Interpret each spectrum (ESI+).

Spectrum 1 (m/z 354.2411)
> mz:93.0703 int:176 = C7H9+
> mz:95.0859 int:196 = C7H11+
> mz:105.0702 int:220 = C8H9+
> mz:107.0859 int:712 = C8H11+
> mz:109.1015 int:274 = C8H13+
> mz:119.0858 int:825 = C9H11+
> mz:121.1014 int:208 = C9H13+
> mz:124.1122 int:179 = C8H14N+
> mz:133.1012 int:440 = C10H13+
> mz:142.1227 int:210 = C8H16NO+
> mz:145.1012 int:196 = C11H13+
> mz:147.1169 int:201 = C11H15+
> mz:157.1011 int:369 = C12H13+
> mz:159.1169 int:307 = C12H15+
> mz:161.1325 int:499 = C12H17+
> mz:169.1012 int:268 = C13H13+
> mz:171.1169 int:498 = C13H15+
> mz:183.1168 int:331 = C14H15+
> mz:185.1325 int:229 = C14H17+
> mz:195.1168 int:331 = C15H15+
> mz:197.1324 int:458 = C15H17+
> mz:207.1169 int:259 = C16H15+
> mz:209.1326 int:465 = C16H17+
> mz:217.1951 int:177 = C16H25+
> mz:221.1326 int:538 = C17H17+
> mz:223.1481 int:362 = C17H19+
> mz:235.1483 int:378 = C18H19+
> mz:277.1949 int:999 = C21H25+
Result: Likely formula C23H31NO2 ([M+H]+, ion C23H32NO2+). Estimated probability 0.84. Elutes at 6.3 min.

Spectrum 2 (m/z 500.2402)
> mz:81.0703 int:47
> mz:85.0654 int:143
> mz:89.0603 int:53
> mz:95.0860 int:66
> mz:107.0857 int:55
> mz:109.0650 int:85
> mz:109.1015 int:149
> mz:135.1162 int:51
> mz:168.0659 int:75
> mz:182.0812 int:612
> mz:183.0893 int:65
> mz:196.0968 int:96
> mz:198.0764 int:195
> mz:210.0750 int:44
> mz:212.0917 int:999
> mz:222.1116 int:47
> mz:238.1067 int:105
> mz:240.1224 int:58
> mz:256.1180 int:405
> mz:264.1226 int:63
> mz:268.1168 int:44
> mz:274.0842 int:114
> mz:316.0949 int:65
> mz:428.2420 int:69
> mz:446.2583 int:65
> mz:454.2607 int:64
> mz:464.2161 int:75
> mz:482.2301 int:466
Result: Candidate ion formulas, none certain: C26H34N3O7+ (94% of fragment height). Mass differences fit H2O to 482.2301. Fragments with one fitting formula: 109.1015 C8H13+, 107.0857 C8H11+, 95.0860 C7H11+, 89.0603 C4H9O2+, 85.0654 C5H9O+. Elutes at 6.3 min.

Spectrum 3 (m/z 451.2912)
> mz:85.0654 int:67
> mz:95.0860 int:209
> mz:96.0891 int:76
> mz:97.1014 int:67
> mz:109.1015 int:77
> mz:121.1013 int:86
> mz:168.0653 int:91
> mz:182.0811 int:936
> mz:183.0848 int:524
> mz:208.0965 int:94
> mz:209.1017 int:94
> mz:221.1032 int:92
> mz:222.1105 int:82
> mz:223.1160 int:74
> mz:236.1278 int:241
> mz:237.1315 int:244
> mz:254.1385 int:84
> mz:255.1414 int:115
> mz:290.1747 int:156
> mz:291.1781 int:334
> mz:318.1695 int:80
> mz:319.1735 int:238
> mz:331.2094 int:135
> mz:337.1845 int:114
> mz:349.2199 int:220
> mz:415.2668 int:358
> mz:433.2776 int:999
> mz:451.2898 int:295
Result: Fragments with one fitting formula: 121.1013 C9H13+, 109.1015 C8H13+, 97.1014 C7H13+, 95.0860 C7H11+, 85.0654 C5H9O+. Elutes at 6.4 min.

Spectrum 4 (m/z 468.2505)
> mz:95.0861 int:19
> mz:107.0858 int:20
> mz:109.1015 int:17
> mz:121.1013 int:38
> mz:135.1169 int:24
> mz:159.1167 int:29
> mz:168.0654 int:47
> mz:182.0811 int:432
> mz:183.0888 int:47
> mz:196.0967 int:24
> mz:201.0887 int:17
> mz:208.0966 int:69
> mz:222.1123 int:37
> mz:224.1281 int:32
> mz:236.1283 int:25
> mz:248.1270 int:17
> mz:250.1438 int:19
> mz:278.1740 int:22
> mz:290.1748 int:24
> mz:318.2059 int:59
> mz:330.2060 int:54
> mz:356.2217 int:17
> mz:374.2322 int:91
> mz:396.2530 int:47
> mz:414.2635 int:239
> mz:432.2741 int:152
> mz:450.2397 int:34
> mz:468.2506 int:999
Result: Mass differences fit HCl to 432.2741. Fragments with one fitting formula: 159.1167 C12H15+, 135.1169 C10H15+, 121.1013 C9H13+. Elutes at 6.6 min.

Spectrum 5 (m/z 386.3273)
> mz:81.0704 int:589 = C6H9+
> mz:93.0704 int:189 = C7H9+
> mz:95.0859 int:599 = C7H11+
> mz:105.0702 int:187 = C8H9+
> mz:107.0858 int:316 = C8H11+
> mz:109.1015 int:999 = C8H13+
> mz:111.0807 int:358 = C7H11O+
> mz:119.0857 int:225 = C9H11+
> mz:121.1014 int:328 = C9H13+
> mz:123.1169 int:243 = C9H15+
> mz:133.1012 int:232 = C10H13+
> mz:135.1167 int:241 = C10H15+
> mz:139.1117 int:165 = C9H15O+
> mz:147.1166 int:301 = C11H15+
> mz:149.1324 int:298 = C11H17+
> mz:159.1169 int:185 = C12H15+
> mz:161.1325 int:260 = C12H17+
> mz:167.1066 int:157 = C10H15O2+
> mz:175.1480 int:142 = C13H19+
> mz:182.0811 int:132
> mz:185.1172 int:136 = C10H17O3+
> mz:189.1637 int:373 = C14H21+
> mz:203.1793 int:332 = C15H23+
> mz:217.1951 int:262
> mz:269.2263 int:180 = C20H29+
> mz:287.2368 int:233 = C20H31O+
> mz:305.2472 int:288 = C20H33O2+
> mz:323.2577 int:841 = C20H35O3+
Result: Best ion formula, uncertain: C22H44NO4+. Estimated probability 0.63. Elutes at 6.5 min.

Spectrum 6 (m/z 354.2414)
> mz:79.0548 int:195 = C6H7+
> mz:95.0859 int:148 = C7H11+
> mz:105.0702 int:151 = C8H9+
> mz:107.0858 int:577 = C8H11+
> mz:119.0857 int:421 = C9H11+
> mz:124.1122 int:178 = C8H14N+
> mz:133.1011 int:248 = C10H13+
> mz:142.1226 int:185 = C8H16NO+
> mz:157.1011 int:325 = C12H13+
> mz:159.1168 int:147 = C12H15+
> mz:160.0755 int:182 = C10H10NO+
> mz:162.0912 int:134 = C10H12NO+
> mz:169.1010 int:284 = C13H13+
> mz:171.1167 int:420 = C13H15+
> mz:174.0913 int:612 = C11H12NO+
> mz:183.1167 int:311 = C14H15+
> mz:184.1332 int:162 = C10H18NO2+
> mz:193.1011 int:138 = C15H13+
> mz:195.1167 int:373 = C15H15+
> mz:197.1324 int:392 = C15H17+
> mz:207.1167 int:251 = C16H15+
> mz:209.1323 int:525 = C16H17+
> mz:221.1323 int:545 = C17H17+
> mz:223.1479 int:371 = C17H19+
> mz:235.1480 int:353 = C18H19+
> mz:277.1948 int:999 = C21H25+
> mz:313.1883 int:204
> mz:336.2316 int:209 = C23H30NO+
Result: Likely formula C23H31NO2 ([M+H]+, ion C23H32NO2+). Estimated probability 0.86. Elutes at 6.4 min.

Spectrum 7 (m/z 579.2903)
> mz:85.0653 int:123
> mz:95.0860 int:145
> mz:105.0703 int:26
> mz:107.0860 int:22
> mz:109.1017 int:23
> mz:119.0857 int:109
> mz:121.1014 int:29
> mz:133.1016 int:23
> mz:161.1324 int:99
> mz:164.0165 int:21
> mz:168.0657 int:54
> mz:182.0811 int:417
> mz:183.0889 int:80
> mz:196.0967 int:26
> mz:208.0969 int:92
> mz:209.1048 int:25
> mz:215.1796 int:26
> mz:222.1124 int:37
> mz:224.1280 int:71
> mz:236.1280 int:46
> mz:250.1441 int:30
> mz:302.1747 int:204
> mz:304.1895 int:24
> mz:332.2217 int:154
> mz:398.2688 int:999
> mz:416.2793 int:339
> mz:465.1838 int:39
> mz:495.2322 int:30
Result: Fragments with one fitting formula: 161.1324 C12H17+, 119.0857 C9H11+, 95.0860 C7H11+, 85.0653 C5H9O+. Elutes at 6.7 min.

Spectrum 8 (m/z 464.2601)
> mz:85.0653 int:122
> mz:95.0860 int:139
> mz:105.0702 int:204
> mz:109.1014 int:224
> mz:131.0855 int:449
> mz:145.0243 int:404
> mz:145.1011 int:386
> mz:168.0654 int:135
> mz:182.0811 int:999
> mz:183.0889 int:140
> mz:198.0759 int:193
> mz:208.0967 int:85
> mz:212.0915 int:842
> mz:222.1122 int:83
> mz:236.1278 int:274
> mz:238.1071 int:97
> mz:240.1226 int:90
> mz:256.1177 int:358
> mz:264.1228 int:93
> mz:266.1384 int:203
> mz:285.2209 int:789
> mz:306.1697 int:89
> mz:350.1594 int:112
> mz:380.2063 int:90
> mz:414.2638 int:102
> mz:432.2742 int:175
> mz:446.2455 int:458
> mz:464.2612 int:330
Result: Candidate ion formulas, none certain: C23H39NNaO7+ (88% of fragment height). Fragments with one fitting formula: 145.1011 C11H13+, 131.0855 C10H11+, 109.1014 C8H13+, 105.0702 C8H9+, 95.0860 C7H11+, 85.0653 C5H9O+. Elutes at 6.3 min.

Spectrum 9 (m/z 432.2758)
> mz:85.0653 int:59 = C5H9O+
> mz:95.0860 int:96 = C7H11+
> mz:107.0859 int:67 = C8H11+
> mz:109.1014 int:45 = C8H13+
> mz:121.1014 int:78 = C9H13+
> mz:126.0163 int:166
> mz:135.1169 int:165 = C10H15+
> mz:159.1167 int:102 = C12H15+
> mz:168.0654 int:118 = C8H10NO3+
> mz:177.1273 int:39
> mz:182.0811 int:999 = C9H12NO3+
> mz:183.0889 int:123 = C9H13NO3+•
> mz:184.0971 int:45 = C9H14NO3+
> mz:208.0967 int:256 = C11H14NO3+
> mz:213.1636 int:111 = C16H21+
> mz:222.1123 int:78 = C12H16NO3+
> mz:224.1280 int:68 = C12H18NO3+
> mz:250.1070 int:40
> mz:260.1279 int:52 = C15H18NO3+
> mz:288.1589 int:41 = C17H22NO3+
> mz:317.2086 int:61
> mz:318.1689 int:56 = C18H24NO4+
> mz:329.2447 int:261
> mz:330.2062 int:77 = C20H28NO3+
> mz:355.2628 int:41 = C24H35O2+
> mz:396.2535 int:455 = C25H34NO3+
> mz:414.2654 int:671 = C25H36NO4+
> mz:432.2727 int:929 = precursor
Result: Likely formula C25H37NO5 ([M+H]+, ion C25H38NO5+). Estimated probability 0.88. Elutes at 6.3 min.

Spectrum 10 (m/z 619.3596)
> mz:95.0859 int:48 = C7H11+
> mz:105.0703 int:41 = C8H9+
> mz:107.0859 int:55 = C8H11+
> mz:109.1013 int:31
> mz:119.0857 int:239 = C9H11+
> mz:121.1012 int:59 = C9H13+
> mz:126.0377 int:31
> mz:133.1011 int:74 = C10H13+
> mz:135.1168 int:29
> mz:147.1169 int:24
> mz:159.1169 int:65 = C12H15+
> mz:161.1324 int:191 = C12H17+
> mz:168.0660 int:45 = C8H10NO3+
> mz:169.0734 int:23
> mz:173.1329 int:40 = C13H17+
> mz:182.0811 int:609 = C9H12NO3+
> mz:183.0891 int:57
> mz:184.0967 int:55 = C9H14NO3+
> mz:208.0972 int:33
> mz:215.1796 int:117 = C16H23+
> mz:224.1280 int:73 = C12H18NO3+
> mz:236.1277 int:48 = C13H18NO3+
> mz:238.1432 int:47 = C13H20NO3+
> mz:250.1442 int:37
> mz:290.1738 int:40 = C17H24NO3+
> mz:304.1905 int:25
> mz:342.2057 int:31
> mz:398.2689 int:999 = C25H36NO3+
Result: Likely formula C33H50N2O9 ([M+H]+, ion C33H51N2O9+). Class: Prenol lipids. Estimated probability 0.77. Elutes at 6.3 min.

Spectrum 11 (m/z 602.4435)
> mz:89.0602 int:200
> mz:93.0703 int:97 = C7H9+
> mz:95.0859 int:170 = C7H11+
> mz:105.0702 int:111 = C8H9+
> mz:107.0858 int:481 = C8H11+
> mz:109.1014 int:480 = C8H13+
> mz:119.0857 int:913 = C9H11+
> mz:121.1013 int:380 = C9H13+
> mz:123.1169 int:213 = C9H15+
> mz:133.0861 int:111
> mz:133.1012 int:319 = C10H13+
> mz:135.1168 int:278 = C10H15+
> mz:145.1010 int:143 = C11H13+
> mz:147.1167 int:104 = C11H15+
> mz:153.0909 int:107 = C9H13O2+
> mz:159.1167 int:797 = C12H15+
> mz:161.1324 int:999 = C12H17+
> mz:167.1066 int:223 = C10H15O2+
> mz:173.1324 int:671 = C13H17+
> mz:175.1480 int:113 = C13H19+
> mz:187.1481 int:156 = C14H19+
> mz:191.1064 int:110 = C12H15O2+
> mz:201.1272 int:97 = C14H17O+
> mz:205.1223 int:139 = C13H17O2+
> mz:215.1793 int:374 = C16H23+
> mz:219.1378 int:166 = C14H19O2+
> mz:257.1898 int:100 = C18H25O+
> mz:275.2003 int:675 = C18H27O2+
Result: Likely formula C36H56O6 ([M+NH4]+, ion C36H60NO6+). Estimated probability 0.83. Elutes at 6.5 min.

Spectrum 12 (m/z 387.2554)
> mz:81.0704 int:95 = C6H9+
> mz:83.0861 int:160 = C6H11+
> mz:91.0546 int:96 = C7H7+
> mz:93.0703 int:237 = C7H9+
> mz:95.0860 int:811 = C7H11+
> mz:105.0702 int:232 = C8H9+
> mz:107.0858 int:553 = C8H11+
> mz:109.1014 int:177 = C8H13+
> mz:119.0857 int:529 = C9H11+
> mz:121.1013 int:544 = C9H13+
> mz:125.0234 int:999 = C6H5O3+
> mz:131.0856 int:107 = C10H11+
> mz:133.1012 int:353 = C10H13+
> mz:135.1168 int:442 = C10H15+
> mz:141.0545 int:319 = C7H9O3+
> mz:145.1011 int:162 = C11H13+
> mz:147.1167 int:402 = C11H15+
> mz:159.1168 int:294 = C12H15+
> mz:161.1324 int:394 = C12H17+
> mz:173.1325 int:310 = C13H17+
> mz:175.1481 int:293 = C13H19+
> mz:207.1015 int:304 = C12H15O3+
> mz:219.1013 int:103 = C13H15O3+
> mz:229.1948 int:112 = C17H25+
> mz:261.1483 int:191 = C16H21O3+
> mz:275.1639 int:476 = C17H23O3+
> mz:301.1795 int:174 = C19H25O3+
> mz:369.2422 int:629 = C24H33O3+
Result: Best ion formula, uncertain: C24H35O4+. Estimated probability 0.69. Elutes at 6.6 min.
Structure candidates for C24H34O4 [M+H]+, most likely first: Bufalin, CC12CCC(O)CC1CCC1C2CCC2(C)C(c3ccc(=O)oc3)CCC12O (0.10); CC(=O)OC=C1CC2C3CCC4CC(C(C)=O)CCC4(C)C3CCC2(C)C1=O (0.03); none of these (0.87)

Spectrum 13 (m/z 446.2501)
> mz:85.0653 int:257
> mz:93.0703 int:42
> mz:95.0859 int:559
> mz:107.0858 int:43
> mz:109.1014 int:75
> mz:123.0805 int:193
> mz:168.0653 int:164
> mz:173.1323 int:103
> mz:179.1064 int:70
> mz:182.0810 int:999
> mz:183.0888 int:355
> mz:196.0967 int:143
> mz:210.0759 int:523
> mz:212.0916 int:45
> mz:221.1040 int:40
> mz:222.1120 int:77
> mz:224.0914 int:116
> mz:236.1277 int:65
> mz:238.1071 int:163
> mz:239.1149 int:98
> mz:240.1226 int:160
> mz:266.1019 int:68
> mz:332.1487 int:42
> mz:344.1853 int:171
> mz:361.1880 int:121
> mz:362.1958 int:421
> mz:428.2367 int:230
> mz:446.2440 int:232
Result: Fragments with one fitting formula: 173.1323 C13H17+, 109.1014 C8H13+, 95.0859 C7H11+, 85.0653 C5H9O+. Elutes at 6.6 min.

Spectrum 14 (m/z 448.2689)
> mz:85.0653 int:51 = C5H9O+
> mz:97.1016 int:95 = C7H13+
> mz:107.0858 int:82 = C8H11+
> mz:109.1014 int:487 = C8H13+
> mz:111.0807 int:43 = C7H11O+
> mz:123.1170 int:110 = C9H15+
> mz:125.0962 int:167 = C8H13O+
> mz:151.1116 int:72 = C10H15O+
> mz:168.0654 int:71 = C8H10NO3+
> mz:169.1222 int:75 = C10H17O2+
> mz:182.0811 int:999 = C9H12NO3+
> mz:183.0889 int:69
> mz:208.0968 int:53 = C11H14NO3+
> mz:212.0916 int:81 = C10H14NO4+
> mz:222.1124 int:52 = C12H16NO3+
> mz:236.1280 int:41 = C13H18NO3+
> mz:238.1436 int:95 = C13H20NO3+
> mz:248.1276 int:46 = C14H18NO3+
> mz:250.1435 int:104 = C14H20NO3+
> mz:266.1384 int:801 = C14H20NO4+
> mz:278.1388 int:83 = C15H20NO4+
> mz:280.1540 int:60 = C15H22NO4+
> mz:306.1698 int:131 = C17H24NO4+
> mz:322.1650 int:46 = C17H24NO5+
> mz:334.1646 int:90 = C18H24NO5+
> mz:352.1751 int:87 = C18H26NO6+
> mz:430.2584 int:107 = C25H36NO5+
> mz:448.2689 int:910 = precursor
Result: Best ion formula, uncertain: C25H38NO6+. May be an in-source fragment. Estimated probability 0.56. Elutes at 6.5 min.

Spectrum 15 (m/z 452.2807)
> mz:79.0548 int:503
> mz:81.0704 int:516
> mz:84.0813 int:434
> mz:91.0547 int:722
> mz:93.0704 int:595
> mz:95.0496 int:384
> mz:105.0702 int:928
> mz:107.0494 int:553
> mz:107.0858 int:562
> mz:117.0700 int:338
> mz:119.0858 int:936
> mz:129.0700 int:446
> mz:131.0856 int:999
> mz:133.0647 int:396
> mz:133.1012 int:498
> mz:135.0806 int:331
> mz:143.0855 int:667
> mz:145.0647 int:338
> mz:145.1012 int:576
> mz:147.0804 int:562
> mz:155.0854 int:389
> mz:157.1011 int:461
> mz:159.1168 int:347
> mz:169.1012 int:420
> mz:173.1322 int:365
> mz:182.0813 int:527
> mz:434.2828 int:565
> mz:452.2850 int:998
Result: Candidate ion formulas, none certain: C28H38NO4+ (95% of fragment height); C25H42NO4S+ (95% of fragment height). Fragments with one fitting formula: 173.1322 C13H17+, 169.1012 C13H13+, 159.1168 C12H15+, 157.1011 C12H13+, 155.0854 C12H11+, 145.1012 C11H13+, 143.0855 C11H11+, 133.1012 C10H13+, 131.0856 C10H11+, 129.0700 C10H9+, 119.0858 C9H11+, 117.0700 C9H9+, 107.0858 C8H11+, 105.0702 C8H9+, 95.0496 C6H7O+, 93.0704 C7H9+, 91.0547 C7H7+, 84.0813 C5H10N+, 81.0704 C6H9+, 79.0548 C6H7+. Elutes at 6.3 min.

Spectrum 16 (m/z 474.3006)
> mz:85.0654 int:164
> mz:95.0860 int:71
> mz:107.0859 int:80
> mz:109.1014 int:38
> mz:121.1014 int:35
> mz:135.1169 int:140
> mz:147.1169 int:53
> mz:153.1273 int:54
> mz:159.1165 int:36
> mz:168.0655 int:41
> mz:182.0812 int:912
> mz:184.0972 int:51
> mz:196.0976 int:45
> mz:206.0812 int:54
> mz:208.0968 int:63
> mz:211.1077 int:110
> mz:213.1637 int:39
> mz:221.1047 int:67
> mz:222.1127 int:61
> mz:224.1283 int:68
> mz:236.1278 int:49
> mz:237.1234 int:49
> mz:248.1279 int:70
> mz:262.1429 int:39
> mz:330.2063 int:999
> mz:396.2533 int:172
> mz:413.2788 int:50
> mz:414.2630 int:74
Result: Mass differences fit C6H6 to 396.2533. Fragments with one fitting formula: 147.1169 C11H15+, 135.1169 C10H15+, 107.0859 C8H11+, 95.0860 C7H11+, 85.0654 C5H9O+. Elutes at 6.3 min.

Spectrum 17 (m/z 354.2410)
> mz:79.0548 int:196 = C6H7+
> mz:95.0859 int:247 = C7H11+
> mz:103.0758 int:316 = C5H11O2+
> mz:105.0702 int:178 = C8H9+
> mz:107.0859 int:672 = C8H11+
> mz:119.0857 int:463 = C9H11+
> mz:124.1123 int:191 = C8H14N+
> mz:133.1013 int:257 = C10H13+
> mz:135.0805 int:423 = C9H11O+
> mz:142.1227 int:182 = C8H16NO+
> mz:157.1012 int:277 = C12H13+
> mz:160.0756 int:207 = C10H10NO+
> mz:161.1325 int:200 = C12H17+
> mz:169.1012 int:262 = C13H13+
> mz:171.1167 int:394 = C13H15+
> mz:174.0913 int:720 = C11H12NO+
> mz:178.0863 int:575 = C10H12NO2+
> mz:183.1168 int:311 = C14H15+
> mz:195.1169 int:397 = C15H15+
> mz:197.1325 int:416 = C15H17+
> mz:207.1168 int:272 = C16H15+
> mz:209.1325 int:529 = C16H17+
> mz:221.1324 int:591 = C17H17+
> mz:223.1482 int:369 = C17H19+
> mz:235.1482 int:382 = C18H19+
> mz:277.1949 int:999 = C21H25+
> mz:309.2058 int:180
> mz:336.2317 int:205 = C23H30NO+
Result: Likely formula C23H31NO2 ([M+H]+, ion C23H32NO2+). Estimated probability 0.83. Elutes at 6.5 min.

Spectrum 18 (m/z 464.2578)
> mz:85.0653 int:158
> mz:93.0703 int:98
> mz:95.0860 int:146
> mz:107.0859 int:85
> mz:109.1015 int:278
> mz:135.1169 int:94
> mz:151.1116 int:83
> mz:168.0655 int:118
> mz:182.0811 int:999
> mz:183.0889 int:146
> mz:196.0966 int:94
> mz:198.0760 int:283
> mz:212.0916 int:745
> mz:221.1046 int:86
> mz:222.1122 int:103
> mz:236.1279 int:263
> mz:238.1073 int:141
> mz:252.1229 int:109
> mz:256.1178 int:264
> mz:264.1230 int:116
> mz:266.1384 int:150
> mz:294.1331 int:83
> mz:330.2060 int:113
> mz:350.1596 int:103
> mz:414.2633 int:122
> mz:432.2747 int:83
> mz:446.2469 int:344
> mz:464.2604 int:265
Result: Candidate ion formulas, none certain: C24H38N3O4S+ (91% of fragment height); C25H39NO5P+ (96% of fragment height). If right, neutral C24H37N3O4S, [M+H]+. If C24H38N3O4S+: main product ions: 446.2469 C24H36N3O3S+, 350.1596 C22H24NOS+, 330.2060 C20H28NO3+, 266.1384 C14H20NO4+, 264.1230 C14H18NO4+, 252.1229 C13H18NO4+, 238.1073 C12H16NO4+, 236.1279 C13H18NO3+, 222.1122 C12H16NO3+, 212.0916 C10H14NO4+, 198.0760 C9H12NO4+, 196.0966 C10H14NO3+, 182.0811 C9H12NO3+, 168.0655 C8H10NO3+, 151.1116 C10H15O+, 135.1169 C10H15+, 109.1015 C8H13+, 107.0859 C8H11+, 95.0860 C7H11+, 93.0703 C7H9+, 85.0653 C5H9O+. Mass differences fit H2O to 446.2469. Elutes at 6.3 min.

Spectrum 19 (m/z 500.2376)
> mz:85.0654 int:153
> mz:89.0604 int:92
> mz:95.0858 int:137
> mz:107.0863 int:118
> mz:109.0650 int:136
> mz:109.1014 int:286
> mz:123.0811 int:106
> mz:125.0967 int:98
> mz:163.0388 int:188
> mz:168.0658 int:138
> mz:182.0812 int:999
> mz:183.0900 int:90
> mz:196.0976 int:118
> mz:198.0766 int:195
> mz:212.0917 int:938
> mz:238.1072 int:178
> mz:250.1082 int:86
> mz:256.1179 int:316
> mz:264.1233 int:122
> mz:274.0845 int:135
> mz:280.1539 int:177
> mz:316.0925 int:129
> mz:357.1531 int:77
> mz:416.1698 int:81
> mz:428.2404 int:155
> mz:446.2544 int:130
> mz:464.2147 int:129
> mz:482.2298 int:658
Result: Candidate ion formulas, none certain: C24H35N3NaO7+ (96% of fragment height); C26H34N3O7+ (93% of fragment height). Mass differences fit 2 H2O to 464.2147. Fragments with one fitting formula: 125.0967 C8H13O+, 123.0811 C8H11O+, 109.1014 C8H13+, 107.0863 C8H11+, 95.0858 C7H11+, 89.0604 C4H9O2+, 85.0654 C5H9O+. Elutes at 6.2 min.

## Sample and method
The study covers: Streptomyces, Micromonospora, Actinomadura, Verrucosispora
Instrument: Q Exactive
Preparation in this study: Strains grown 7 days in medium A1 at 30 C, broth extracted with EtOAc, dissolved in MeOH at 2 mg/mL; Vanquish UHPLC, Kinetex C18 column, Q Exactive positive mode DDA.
Sample: extract: ethyl acetate; strain: PTE-034; material: bacterial culture crude extract; method: Q Exactive, C18, positive mode; time: 7 days; medium: medium A1
Title: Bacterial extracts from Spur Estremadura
